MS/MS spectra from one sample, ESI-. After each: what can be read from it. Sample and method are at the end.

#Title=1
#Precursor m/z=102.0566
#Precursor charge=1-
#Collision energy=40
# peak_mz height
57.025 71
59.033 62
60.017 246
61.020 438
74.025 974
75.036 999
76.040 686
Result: Mass differences fit C2H4 to 74.025. By mass alone: 74.025 C2H4NO2-. Formula: undetermined. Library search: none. Observed at 14.0 min.

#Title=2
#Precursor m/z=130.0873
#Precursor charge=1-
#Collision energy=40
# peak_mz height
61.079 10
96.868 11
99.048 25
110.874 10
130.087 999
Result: The ion is C6H12NO2-. Observed at 15.1 min.

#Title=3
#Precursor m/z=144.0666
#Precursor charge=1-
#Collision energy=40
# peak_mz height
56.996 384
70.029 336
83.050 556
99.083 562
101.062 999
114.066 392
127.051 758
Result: The ion is C6H10NO3-. Much of the strong signal is not assigned to this ion. The spectrum may be mixed. Observed at 15.1 min.

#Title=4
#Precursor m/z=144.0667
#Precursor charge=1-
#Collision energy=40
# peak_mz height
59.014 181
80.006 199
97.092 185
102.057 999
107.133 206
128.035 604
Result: The ion is C6H10NO3-. This scan alone may not settle the call. The spectrum may be mixed. Observed at 14.9 min.
Peak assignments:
  59.014: C2H3O2- (C4H7NO lost)
  102.057: C4H8NO2- (C2H2O lost)
  128.035: C5H6NO3- (CH4 lost)
Structure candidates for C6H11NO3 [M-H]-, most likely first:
  adipamic acid, NC(=O)CCCCC(=O)O 0.07
  carbamoyl pentanoate, CCCCC(=O)OC(N)=O 0.03
  other 0.90

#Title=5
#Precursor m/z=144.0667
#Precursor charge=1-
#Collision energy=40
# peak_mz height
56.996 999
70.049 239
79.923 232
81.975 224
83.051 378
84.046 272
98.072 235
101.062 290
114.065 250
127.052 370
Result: Tentative composition C6H10NO3-. Much of the strong signal is not assigned to this ion. The spectrum may be mixed. Observed at 14.3 min.

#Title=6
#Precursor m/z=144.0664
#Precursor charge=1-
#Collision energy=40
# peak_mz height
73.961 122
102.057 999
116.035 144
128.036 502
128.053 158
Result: The ion is C6H10NO3-. This scan alone may not settle the call. The spectrum may be mixed. Observed at 15.6 min.
Peak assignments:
  102.057: C4H8NO2- (C2H2O lost)
  116.035: C4H6NO3- (C2H4 lost)
  128.036: C5H6NO3- (CH4 lost)
Structure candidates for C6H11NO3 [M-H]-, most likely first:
  adipamic acid, NC(=O)CCCCC(=O)O 0.07
  carbamoyl pentanoate, CCCCC(=O)OC(N)=O 0.03
  other 0.90

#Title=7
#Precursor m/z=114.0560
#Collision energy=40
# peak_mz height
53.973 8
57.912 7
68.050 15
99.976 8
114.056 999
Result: The ion is C5H8NO2-. Observed at 15.5 min.

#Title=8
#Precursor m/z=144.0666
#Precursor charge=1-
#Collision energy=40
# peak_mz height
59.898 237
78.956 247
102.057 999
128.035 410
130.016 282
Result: Ion C6H10NO3-, likely [M-H]- of C6H11NO3; structure open. The spectrum may be mixed. Observed at 15.3 min.
Peak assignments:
  102.057: C4H8NO2- (C2H2O lost)
  128.035: C5H6NO3- (CH4 lost)
Structure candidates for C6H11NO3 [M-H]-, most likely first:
  2-acetamidobutanoic acid, CCC(NC(C)=O)C(=O)O 0.30
  4-acetamidobutanoate, CC(=O)NCCCC(=O)O 0.22
  N-acetyl-2-methylalanine, CC(=O)NC(C)(C)C(=O)O 0.10
  other 0.38

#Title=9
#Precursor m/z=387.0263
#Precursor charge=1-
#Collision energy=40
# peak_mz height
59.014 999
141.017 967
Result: Reads as salt cluster ion (C10H15O10Na4-). Observed at 13.7 min.

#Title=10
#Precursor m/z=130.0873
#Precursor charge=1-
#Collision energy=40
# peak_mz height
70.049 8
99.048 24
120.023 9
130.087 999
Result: The ion is C6H12NO2-. Observed at 14.2 min.

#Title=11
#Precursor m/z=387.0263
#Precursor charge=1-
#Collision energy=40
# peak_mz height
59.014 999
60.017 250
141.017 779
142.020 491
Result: Reads as salt cluster ion (C10H15O10Na4-). Observed at 13.8 min.

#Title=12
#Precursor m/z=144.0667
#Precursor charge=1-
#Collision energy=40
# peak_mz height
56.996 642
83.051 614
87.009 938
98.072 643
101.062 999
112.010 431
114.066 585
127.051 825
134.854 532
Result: The ion is C6H10NO3-. Much of the strong signal is not assigned to this ion. The spectrum may be mixed. Observed at 15.4 min.

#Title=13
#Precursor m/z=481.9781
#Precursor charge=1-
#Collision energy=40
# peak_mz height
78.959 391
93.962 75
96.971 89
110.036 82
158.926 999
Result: Tentative composition C9H15N3O14P3-. Much of the strong signal is not assigned to this ion. Observed at 14.7 min.

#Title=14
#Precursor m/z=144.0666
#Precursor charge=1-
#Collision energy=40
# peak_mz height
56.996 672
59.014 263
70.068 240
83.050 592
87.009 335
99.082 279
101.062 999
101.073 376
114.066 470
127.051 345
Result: The ion is C6H10NO3-. Much of the strong signal is not assigned to this ion. The spectrum may be mixed. Observed at 14.7 min.

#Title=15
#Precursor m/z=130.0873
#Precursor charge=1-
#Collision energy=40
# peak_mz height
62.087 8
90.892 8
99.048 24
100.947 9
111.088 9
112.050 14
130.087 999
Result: Tentative composition C6H12NO2-. Observed at 14.4 min.

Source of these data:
Organism: Mus musculus
Instrument: Thermo Q Exactive Orbitrap
Genotype: wild type
Extract: 80% methanol
Treatment: none (no isotopic labeling)
Strain: Rx-GFP knock-in EB5 embryonic stem cell line
Material: embryonic stem cell derived eye organoids
Sample metadata: chromatography: HILIC; XBridge BEH Amide (100 x 3.0mm, 3.5um)
Study: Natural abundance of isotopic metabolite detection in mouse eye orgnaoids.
